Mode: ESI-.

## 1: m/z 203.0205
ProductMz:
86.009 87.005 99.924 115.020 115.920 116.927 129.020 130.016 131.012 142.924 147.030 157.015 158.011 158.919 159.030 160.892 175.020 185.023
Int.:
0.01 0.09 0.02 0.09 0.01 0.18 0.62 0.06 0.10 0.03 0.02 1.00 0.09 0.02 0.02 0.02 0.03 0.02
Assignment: Precursor loses CH2O2 to 157.015, C2H2O3 to 129.020. No formula scored well. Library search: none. The spectrum may be mixed. Elutes at 0.6 min. Collision energy 40.

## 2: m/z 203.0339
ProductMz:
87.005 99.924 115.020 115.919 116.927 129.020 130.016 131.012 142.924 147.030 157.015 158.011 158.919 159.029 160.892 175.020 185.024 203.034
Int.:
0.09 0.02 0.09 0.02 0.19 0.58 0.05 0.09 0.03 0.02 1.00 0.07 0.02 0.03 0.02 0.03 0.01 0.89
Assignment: Likely inorganic or metal-containing ion. This scan alone may not settle the call. The spectrum may be mixed. Elutes at 0.6 min. Collision energy 40.

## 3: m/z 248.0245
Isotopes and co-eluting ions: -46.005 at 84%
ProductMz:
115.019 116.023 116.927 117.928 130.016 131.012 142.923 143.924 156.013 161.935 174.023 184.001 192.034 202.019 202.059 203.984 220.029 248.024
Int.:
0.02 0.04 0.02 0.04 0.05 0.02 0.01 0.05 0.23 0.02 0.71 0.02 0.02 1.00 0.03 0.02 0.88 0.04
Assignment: Precursor loses CO to 220.029, CH2O2 to 202.019, C2H2O3 to 174.023. No formula scored well. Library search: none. Elutes at 0.6 min. Collision energy 40.

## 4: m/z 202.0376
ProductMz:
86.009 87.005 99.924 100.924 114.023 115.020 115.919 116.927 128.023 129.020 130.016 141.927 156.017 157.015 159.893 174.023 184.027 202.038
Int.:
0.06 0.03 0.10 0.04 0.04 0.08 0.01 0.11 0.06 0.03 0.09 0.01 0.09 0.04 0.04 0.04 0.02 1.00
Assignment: Likely inorganic or metal-containing ion. This scan alone may not settle the call. The spectrum may be mixed. Elutes at 0.6 min. Collision energy 40.

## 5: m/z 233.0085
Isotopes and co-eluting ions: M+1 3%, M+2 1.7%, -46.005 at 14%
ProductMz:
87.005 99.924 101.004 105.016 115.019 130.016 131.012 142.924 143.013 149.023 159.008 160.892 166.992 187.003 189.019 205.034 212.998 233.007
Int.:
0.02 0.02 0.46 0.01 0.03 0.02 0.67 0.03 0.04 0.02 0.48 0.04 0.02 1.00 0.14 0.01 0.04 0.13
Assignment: Precursor loses CO2 to 189.019, CH2O2 to 187.003, C2H2O3 to 159.008. Tentative formulas, best first: C5H6N4O5P- (70% of fragment height). Under C5H6N4O5P-: fragments: 189.019 C4H6N4O3P-, 187.003 C4H4N4O3P-. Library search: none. Elutes at 0.6 min. Collision energy 40.

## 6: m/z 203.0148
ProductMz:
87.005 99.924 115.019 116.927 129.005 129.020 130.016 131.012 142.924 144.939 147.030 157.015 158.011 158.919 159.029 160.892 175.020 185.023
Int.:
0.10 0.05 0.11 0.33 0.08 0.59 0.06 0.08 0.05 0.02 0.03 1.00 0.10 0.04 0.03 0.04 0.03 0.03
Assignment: Likely inorganic or metal-containing ion. This scan alone may not settle the call. The spectrum may be mixed. Elutes at 0.6 min. Collision energy 40.

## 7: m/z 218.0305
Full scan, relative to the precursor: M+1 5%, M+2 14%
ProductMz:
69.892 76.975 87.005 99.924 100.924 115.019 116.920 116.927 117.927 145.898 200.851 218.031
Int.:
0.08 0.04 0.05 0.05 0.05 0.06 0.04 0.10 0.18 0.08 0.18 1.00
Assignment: Likely inorganic or metal-containing ion. Elutes at 0.6 min. Collision energy 40.

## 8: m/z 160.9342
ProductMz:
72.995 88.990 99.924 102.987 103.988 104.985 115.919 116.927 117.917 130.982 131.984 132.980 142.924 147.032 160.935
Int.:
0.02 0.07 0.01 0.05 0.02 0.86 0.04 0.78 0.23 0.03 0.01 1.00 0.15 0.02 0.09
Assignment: Likely inorganic or metal-containing ion. The spectrum may be mixed. Elutes at 0.6 min. Collision energy 40.

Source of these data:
Species: Mus musculus
Acquired on: Thermo Q Exactive Plus Orbitrap
Genotype: Fgf21 floxed control (wild type)
Method: negative ion mode, reversed phase C18
Treatment: sham surgery (control)
Material: heart
Time: 2 weeks post-surgery
Run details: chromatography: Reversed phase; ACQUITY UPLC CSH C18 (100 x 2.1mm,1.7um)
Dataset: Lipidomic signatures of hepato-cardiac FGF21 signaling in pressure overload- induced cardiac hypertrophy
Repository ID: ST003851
